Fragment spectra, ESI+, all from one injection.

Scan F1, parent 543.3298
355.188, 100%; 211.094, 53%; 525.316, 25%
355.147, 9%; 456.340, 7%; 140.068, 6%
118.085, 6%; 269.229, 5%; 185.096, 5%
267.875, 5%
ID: Best ion formula, uncertain: C30H48NaO7+. Confidence 0.67. RT = 5.2 min.
Possible structures for C30H48O7 [M+Na]+ (probability): Cucurbitacin IIb, CC(C)(O)CCC(=O)C(C)(O)C1C(O)CC2(C)C3CC=C4C(CC(O)C(O)C4(C)C)C3(C)C(=O)CC12C, p=0.44; not listed, p=0.56
Annotated peaks: 185.096 = C13H13O+; 211.094 = C9H16NaO4+; 355.188 = C20H28NaO4+; 525.316 = C30H46NaO6+ (loss of H2O)

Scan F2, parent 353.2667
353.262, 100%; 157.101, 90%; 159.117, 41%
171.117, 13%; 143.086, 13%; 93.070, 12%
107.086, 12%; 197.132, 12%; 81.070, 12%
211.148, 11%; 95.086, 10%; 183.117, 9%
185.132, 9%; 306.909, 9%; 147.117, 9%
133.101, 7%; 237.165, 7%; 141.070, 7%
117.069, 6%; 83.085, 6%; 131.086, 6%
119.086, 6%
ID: Fragments with one fitting formula: 147.117 C11H15+, 143.086 C11H11+, 141.070 C11H9+, 133.101 C10H13+, 131.086 C10H11+, 119.086 C9H11+, 107.086 C8H11+, 95.086 C7H11+, 93.070 C7H9+, 83.085 C6H11+, 81.070 C6H9+. Formula candidates: C21H37O4+ (score 0.30, explains 83%). RT = 5.9 min

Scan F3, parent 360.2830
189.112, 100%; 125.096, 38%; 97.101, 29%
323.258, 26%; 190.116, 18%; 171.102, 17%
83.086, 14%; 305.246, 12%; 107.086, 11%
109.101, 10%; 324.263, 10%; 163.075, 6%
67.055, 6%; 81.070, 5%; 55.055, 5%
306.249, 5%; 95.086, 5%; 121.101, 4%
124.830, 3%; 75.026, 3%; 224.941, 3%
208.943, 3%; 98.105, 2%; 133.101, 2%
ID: Fragments with one fitting formula: 109.101 C8H13+, 107.086 C8H11+, 97.101 C7H13+, 83.086 C6H11+, 81.070 C6H9+, 67.055 C5H7+, 55.055 C4H7+. RT = 6.0 min

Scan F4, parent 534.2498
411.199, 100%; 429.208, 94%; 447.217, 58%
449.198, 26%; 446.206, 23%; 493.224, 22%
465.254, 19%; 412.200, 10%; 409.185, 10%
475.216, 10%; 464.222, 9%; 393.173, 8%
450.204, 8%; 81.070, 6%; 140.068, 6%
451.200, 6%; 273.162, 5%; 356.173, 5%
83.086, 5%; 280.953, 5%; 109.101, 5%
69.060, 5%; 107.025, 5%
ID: Fragments with one fitting formula: 83.086 C6H11+, 81.070 C6H9+. RT = 5.4 min

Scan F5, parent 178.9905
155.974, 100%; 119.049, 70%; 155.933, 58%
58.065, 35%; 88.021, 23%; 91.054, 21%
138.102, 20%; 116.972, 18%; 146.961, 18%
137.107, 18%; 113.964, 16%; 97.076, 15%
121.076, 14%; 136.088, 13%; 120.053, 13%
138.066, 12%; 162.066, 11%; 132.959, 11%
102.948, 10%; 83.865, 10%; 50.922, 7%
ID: No confident match or formula. RT = 8.7 min

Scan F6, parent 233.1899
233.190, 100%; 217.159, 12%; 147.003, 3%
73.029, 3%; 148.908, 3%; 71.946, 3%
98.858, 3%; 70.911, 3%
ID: Ion C16H25O+, likely [M+H]+ of C16H24O; structure open. RT = 6.4 min

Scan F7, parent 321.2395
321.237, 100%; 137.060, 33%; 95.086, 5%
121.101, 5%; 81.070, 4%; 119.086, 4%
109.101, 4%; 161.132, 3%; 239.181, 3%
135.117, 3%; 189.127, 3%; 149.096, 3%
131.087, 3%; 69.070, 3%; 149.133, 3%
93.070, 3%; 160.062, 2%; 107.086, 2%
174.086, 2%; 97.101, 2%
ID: Fragments with one fitting formula: 121.101 C9H13+, 119.086 C9H11+, 109.101 C8H13+, 107.086 C8H11+, 97.101 C7H13+, 95.086 C7H11+, 93.070 C7H9+, 81.070 C6H9+, 69.070 C5H9+. Formula candidates: C18H34NaO3+ (score 0.15, explains 78%). RT = 5.4 min

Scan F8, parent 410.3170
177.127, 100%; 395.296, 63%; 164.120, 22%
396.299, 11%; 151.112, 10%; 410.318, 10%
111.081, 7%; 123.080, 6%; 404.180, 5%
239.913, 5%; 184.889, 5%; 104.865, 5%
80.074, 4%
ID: Fragments with one fitting formula: 123.080 C8H11O+, 111.081 C7H11O+. RT = 8.4 min

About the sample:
Species: Rattus norvegicus
Instrument: maXis
Run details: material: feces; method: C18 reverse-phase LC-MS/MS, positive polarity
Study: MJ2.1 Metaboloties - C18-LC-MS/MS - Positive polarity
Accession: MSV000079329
